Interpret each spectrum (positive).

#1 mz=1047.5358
83.0491|84 "C5H7O+"
85.0284|999 "C4H5O2+"
97.0284|156 "C5H5O2+"
109.0648|185 "C7H9O+"
111.0440|84 "C6H7O2+"
115.0753|117 "C6H11O2+"
127.0390|146 "C6H7O3+"
129.0546|354 "C6H9O3+"
145.0495|132 "C6H9O4+"
147.1168|79 "C11H15+"
157.1012|92 "C12H13+"
167.1066|104 "C10H15O2+"
253.1949|908 "C19H25+"
255.0861|72 "C12H15O6+"
271.2054|546 "C19H27O+"
283.2420|75 "C21H31+"
397.3104|69 "C27H41O2+"
415.3210|174 "C27H43O3+"
-> C51H83O22+; most likely C51H84O23 as [M+H-H2O]+. No structure assigned. It comes off at 8.6 min.
Structure candidates for C51H84O23 [M+H-H2O]+, most likely first: CC(CCC1(O)OC2CC3C4CC=C5CC(OC6OC(COC7OC(CO)C(O)C(O)C7O)C(O)C(O)C6OC6OC(C)C(O)C(O)C6O)CCC5(C)C4CCC3(C)C2C1C)COC1OC(CO)C(O)C(O)C1O (7%); Protodeltonin, CC(CCC1(O)OC2CC3C4CC=C5CC(OC6OC(CO)C(OC7OC(CO)C(O)C(O)C7O)C(O)C6OC6OC(C)C(O)C(O)C6O)CCC5(C)C4CCC3(C)C2C1C)COC1OC(CO)C(O)C(O)C1O (4%); something else (89%)

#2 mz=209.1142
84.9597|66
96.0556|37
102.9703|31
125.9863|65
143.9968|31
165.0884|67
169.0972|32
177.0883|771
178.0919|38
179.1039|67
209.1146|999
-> Mass differences fit CH4O to 177.0883. No confident formula. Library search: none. It comes off at 8.9 min.

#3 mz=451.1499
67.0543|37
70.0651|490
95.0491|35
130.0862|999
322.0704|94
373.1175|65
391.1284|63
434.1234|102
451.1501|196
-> Mass differences fit NH3 to 434.1234. Tentative formulas, best first: C24H23N2O7+, score 0.76; C16H27N4O9S+, score 0.10. If C24H23N2O7+: fragments: 434.1234 C24H20NO7+, 391.1284 C22H19N2O5+, 373.1175 C22H17N2O4+, 322.0704 C18H12NO5+, 130.0862 C6H12NO2+, 70.0651 C4H8N+. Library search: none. It comes off at 9.0 min.

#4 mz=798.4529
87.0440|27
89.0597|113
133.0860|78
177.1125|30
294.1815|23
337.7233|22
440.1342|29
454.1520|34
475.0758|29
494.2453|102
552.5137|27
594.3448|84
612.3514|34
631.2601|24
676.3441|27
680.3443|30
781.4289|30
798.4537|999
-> By mass alone: 133.0860 C6H13O3+, 89.0597 C4H9O2+, 87.0440 C4H7O2+. No confident formula. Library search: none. It comes off at 9.1 min.

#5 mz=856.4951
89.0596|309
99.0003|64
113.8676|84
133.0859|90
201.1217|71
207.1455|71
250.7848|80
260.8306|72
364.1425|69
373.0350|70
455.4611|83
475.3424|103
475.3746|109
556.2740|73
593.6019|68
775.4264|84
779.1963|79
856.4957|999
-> By mass alone: 133.0859 C6H13O3+, 89.0596 C4H9O2+. No confident formula. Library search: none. It comes off at 9.1 min.

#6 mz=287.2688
56.0497|26
70.0651|57 "C4H8N+"
84.0807|810 "C5H10N+"
86.0963|88 "C5H12N+"
95.0854|42 "C7H11+"
101.1073|58 "C5H13N2+"
102.0913|413 "C5H12NO+"
119.1178|282 "C5H15N2O+"
120.0808|72 "C8H10N+"
219.1486|31
245.1282|212
246.1317|128
247.1439|152
270.2424|78 "C16H32NO2+ (NH3 lost)"
287.2689|999 "precursor"
-> C16H35N2O2+; most likely C16H34N2O2 as [M+H]+. No structure assigned. It comes off at 9.3 min.

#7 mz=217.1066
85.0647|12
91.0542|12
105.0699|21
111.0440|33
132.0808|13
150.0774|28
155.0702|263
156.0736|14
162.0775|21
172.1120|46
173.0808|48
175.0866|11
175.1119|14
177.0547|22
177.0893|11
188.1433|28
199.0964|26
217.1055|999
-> Mass differences fit H2O to 199.0964. Tentative formulas, best first: C10H17O5+, score 0.77. If right, neutral C10H16O5, [M+H]+. If C10H17O5+: peaks explained: 199.0964 C10H15O4+, 173.0808 C8H13O4+, 155.0702 C8H11O3+, 111.0440 C6H7O2+, 105.0699 C8H9+, 91.0542 C7H7+, 85.0647 C5H9O+. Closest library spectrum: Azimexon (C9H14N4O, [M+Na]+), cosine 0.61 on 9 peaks; too weak to name it. It comes off at 9.3 min.

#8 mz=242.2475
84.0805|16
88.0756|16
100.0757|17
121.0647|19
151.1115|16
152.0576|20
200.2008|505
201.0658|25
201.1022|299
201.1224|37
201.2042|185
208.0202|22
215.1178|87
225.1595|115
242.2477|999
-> Tentative composition C15H32NO+. It comes off at 9.4 min.

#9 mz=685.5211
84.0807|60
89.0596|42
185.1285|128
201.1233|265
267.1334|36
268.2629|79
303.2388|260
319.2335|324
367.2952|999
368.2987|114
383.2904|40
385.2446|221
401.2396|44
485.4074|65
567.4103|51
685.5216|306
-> By mass alone: 84.0807 C5H10N+. No confident formula. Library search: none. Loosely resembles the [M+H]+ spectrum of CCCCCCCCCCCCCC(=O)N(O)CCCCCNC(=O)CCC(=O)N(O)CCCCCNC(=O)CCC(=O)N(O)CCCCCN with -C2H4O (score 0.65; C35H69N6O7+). It comes off at 9.4 min.

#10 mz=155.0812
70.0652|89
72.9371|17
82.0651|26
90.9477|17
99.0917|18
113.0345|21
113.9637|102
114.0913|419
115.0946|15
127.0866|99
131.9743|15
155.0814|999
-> Composition C7H11N2O2+; not identified further. It comes off at 9.6 min.

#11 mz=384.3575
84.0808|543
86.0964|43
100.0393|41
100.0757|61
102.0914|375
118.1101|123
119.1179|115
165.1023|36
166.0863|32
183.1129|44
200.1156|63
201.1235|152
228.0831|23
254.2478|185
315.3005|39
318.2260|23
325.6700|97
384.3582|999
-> Tentative formulas, best first: C22H46N3O2+, score 0.83. If right, neutral C22H45N3O2, [M+H]+. If C22H46N3O2+: peaks explained: 315.3005 C18H39N2O2+, 254.2478 C16H32NO+, 183.1129 C9H15N2O2+, 166.0863 C9H12NO2+, 165.1023 C9H13N2O+, 119.1179 C5H15N2O+, 102.0914 C5H12NO+, 100.0757 C5H10NO+, 100.0393 C4H6NO2+, 86.0964 C5H12N+, 84.0808 C5H10N+. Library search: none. It comes off at 9.6 min.

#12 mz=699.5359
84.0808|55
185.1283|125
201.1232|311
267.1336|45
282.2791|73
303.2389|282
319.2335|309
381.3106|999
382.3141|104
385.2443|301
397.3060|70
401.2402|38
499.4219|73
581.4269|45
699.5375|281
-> By mass alone: 84.0808 C5H10N+. No confident formula. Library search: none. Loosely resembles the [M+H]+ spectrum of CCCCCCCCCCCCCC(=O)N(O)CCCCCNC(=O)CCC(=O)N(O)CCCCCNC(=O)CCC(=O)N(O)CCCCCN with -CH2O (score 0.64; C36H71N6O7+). It comes off at 9.6 min.

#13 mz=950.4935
71.0493|77 "C4H7O+"
85.0284|244 "C4H5O2+"
129.0546|129 "C6H9O3+"
147.0654|30
191.1066|999 "C12H15O2+"
192.1099|51
409.2744|73 "C27H37O3+"
427.2844|158 "C27H39O4+"
445.2952|213 "C27H41O5+"
463.3058|865 "C27H43O6+"
464.3088|103
-> Tentative composition C45H76NO20+. It comes off at 9.8 min.

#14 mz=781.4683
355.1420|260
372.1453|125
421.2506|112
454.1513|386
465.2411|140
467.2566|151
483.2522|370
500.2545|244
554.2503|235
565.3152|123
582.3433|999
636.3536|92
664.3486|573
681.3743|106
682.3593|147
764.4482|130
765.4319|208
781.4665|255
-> No confident formula. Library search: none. It comes off at 9.8 min.

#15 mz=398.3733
84.0808|28 "C5H10N+"
86.0963|7 "C5H12N+"
100.0757|48 "C5H10NO+"
102.0914|10 "C5H12NO+"
119.1178|7 "C5H15N2O+"
185.1285|18 "C9H17N2O2+"
201.1234|25
268.2634|157 "C17H34NO+"
269.2673|12
280.2634|6
282.2795|12 "C18H36NO+"
299.2583|9
337.1589|67
379.2950|9
380.2985|7
380.3636|7 "C23H46N3O+ (H2O lost)"
381.3471|15 "C23H45N2O2+ (NH3 lost)"
398.3740|999 "precursor"
-> Tentative composition C23H48N3O2+. It comes off at 9.8 min.

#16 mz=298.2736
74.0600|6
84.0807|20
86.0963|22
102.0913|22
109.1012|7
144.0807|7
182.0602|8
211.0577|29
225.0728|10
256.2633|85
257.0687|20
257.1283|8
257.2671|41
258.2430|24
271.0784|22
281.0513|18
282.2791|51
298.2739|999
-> Composition C18H36NO2+; not identified further. It comes off at 9.8 min.

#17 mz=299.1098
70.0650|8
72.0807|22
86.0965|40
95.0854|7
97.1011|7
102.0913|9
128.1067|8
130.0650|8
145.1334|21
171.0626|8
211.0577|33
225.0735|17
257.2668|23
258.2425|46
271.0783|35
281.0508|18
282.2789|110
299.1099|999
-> Mass differences fit C2H4 to 271.0783. By mass alone: 145.1334 C7H17N2O+, 130.0650 C9H8N+, 128.1067 C7H14NO+, 102.0913 C5H12NO+, 97.1011 C7H13+, 95.0854 C7H11+, 86.0965 C5H12N+, 72.0807 C4H10N+, 70.0650 C4H8N+. No confident formula. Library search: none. It comes off at 9.8 min.

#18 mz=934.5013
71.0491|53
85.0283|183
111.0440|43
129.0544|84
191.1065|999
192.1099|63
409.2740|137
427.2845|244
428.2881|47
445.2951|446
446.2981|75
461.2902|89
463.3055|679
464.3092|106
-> By mass alone: 129.0544 C6H9O3+, 85.0283 C4H5O2+, 71.0491 C4H7O+. No confident formula. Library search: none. It comes off at 9.9 min.

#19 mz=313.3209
69.0699|7
84.0808|9 "C5H10N+"
86.0964|190 "C5H12N+"
87.0997|7
102.0913|7
103.1230|26 "C5H15N2+"
296.2947|160 "C19H38NO+ (NH3 lost)"
297.2984|17
313.3212|999 "precursor"
-> Tentatively N-(5-aminopentyl)tetradecanamide, CCCCCCCCCCCCCC(=O)NCCCCCN or a related isomer (C19H40N2O, [M+H]+). The candidate was generated in silico. It comes off at 9.9 min.
Structure candidates for C19H40N2O [M+H]+, most likely first: N-(5-aminopentyl)tetradecanamide, CCCCCCCCCCCCCC(=O)NCCCCCN (in silico) (78%); something else (22%)

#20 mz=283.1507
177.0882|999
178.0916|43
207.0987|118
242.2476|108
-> No confident formula. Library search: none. It comes off at 10.0 min.

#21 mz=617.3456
163.0726|54 "C6H7N6+"
165.0881|491 "C6H9N6+"
177.0883|628 "C7H9N6+"
195.0988|999 "C7H11N6O+"
201.1238|57 "C9H17N2O3+"
207.0987|677 "C8H11N6O+"
239.1254|80 "C9H15N6O2+"
253.1412|160 "C10H17N6O2+"
269.1351|442
283.1512|921 "C11H19N6O3+"
284.1541|71
315.1786|80 "C13H19N10+"
345.1870|324 "C11H23N9O4+•"
359.2040|71 "C14H27N6O5+"
377.2129|301 "C12H27N9O5+•"
398.7410|310
399.2454|215
413.2130|249
-> Tentative composition C23H45N12O8+. It comes off at 10.0 min.
Structure candidates for C23H44N12O8 [M+H]+, most likely first: COCN(COC)c1nc(NCNc2nc(N(COC)COC)nc(N(COC)COC)n2)nc(N(COC)COC)n1 (21%); something else (79%)

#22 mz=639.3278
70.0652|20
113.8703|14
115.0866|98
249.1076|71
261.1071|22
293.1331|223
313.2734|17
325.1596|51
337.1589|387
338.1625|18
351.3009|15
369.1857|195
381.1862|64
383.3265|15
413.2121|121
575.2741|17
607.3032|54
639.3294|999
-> Mass differences fit CH4O to 607.3032. By mass alone: 115.0866 C5H11N2O+, 70.0652 C4H8N+. No confident formula. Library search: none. It comes off at 10.0 min.

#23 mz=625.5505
70.0652|229 "C4H8N+"
115.0866|999 "C5H11N2O+"
116.0707|39
191.1064|47 "C12H15O2+"
201.1235|47 "C9H17N2O3+"
337.2840|86 "C20H37N2O2+"
347.3050|71
351.0852|62
351.2998|203 "C21H39N2O2+"
352.2843|36
355.2945|39
357.3107|41 "C20H41N2O3+"
365.3156|342 "C22H41N2O2+"
366.2996|53 "C22H40NO3+"
369.3106|126 "C21H41N2O3+"
383.3264|197 "C22H43N2O3+"
401.3372|48 "C22H45N2O4+"
625.5519|102 "precursor"
-> C37H73N2O5+; most likely C37H72N2O5 as [M+H]+. No structure assigned. Class: Carboxylic acids and derivatives. It comes off at 10.2 min.
Structure candidates for C37H72N2O5 [M+H]+, most likely first: Ornithine-containing lipid, CC(C)CCCCCCCCCCCC(=O)OC(CCCCCCCCCCCC(C)C)CC(=O)NC(CCCN)C(=O)O (19%); CCCCCCCCCCCCCCC(CC(=O)NC(CCCN)C(=O)O)OC(=O)CCCCCCCCCCCC(C)C (in silico) (5%); something else (76%)

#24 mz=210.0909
70.0652|48
86.0964|18
91.0542|28 "C7H7+"
104.0496|13 "C7H6N+"
105.0334|10 "C7H5O+"
128.9507|21
132.0443|214 "C8H6NO+ (C6H6 lost)"
133.0477|10
150.0550|15
167.0728|12
169.0762|13
169.0971|75
180.0807|24 "C13H10N+ (CH2O lost)"
182.0964|128 "C13H12N+ (CO lost)"
183.1491|25
193.0648|11 "C14H9O+ (NH3 lost)"
193.0885|17
210.0913|999 "precursor"
-> C14H12NO+; most likely C14H11NO as [M+H]+. No structure assigned. It comes off at 10.2 min.

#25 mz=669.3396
263.1230|46
293.1330|999
294.1370|40
337.1586|277
369.1849|184
607.3029|364 "C22H40N12NaO7+ (C2H6O2 lost)"
608.3052|52
639.3286|139 "C23H44N12NaO8+ (CH2O lost)"
-> Tentative composition C24H46N12NaO9+. It comes off at 10.3 min.
Structure candidates for C24H46N12O9 [M+Na]+, most likely first: COCN(COC)c1nc(NCOCNc2nc(N(COC)COC)nc(N(COC)COC)n2)nc(N(COC)COC)n1 (18%); something else (82%)

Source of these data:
Sample origin: Micromonospora chokoriensis
Acquired on: Q Exactive
Method: Q Exactive
Extract: Bligh and Dyer extraction, lower layer, methanol reconstituted
Medium: A1 agar
Dataset: Micromonospora DesFerrioxamines
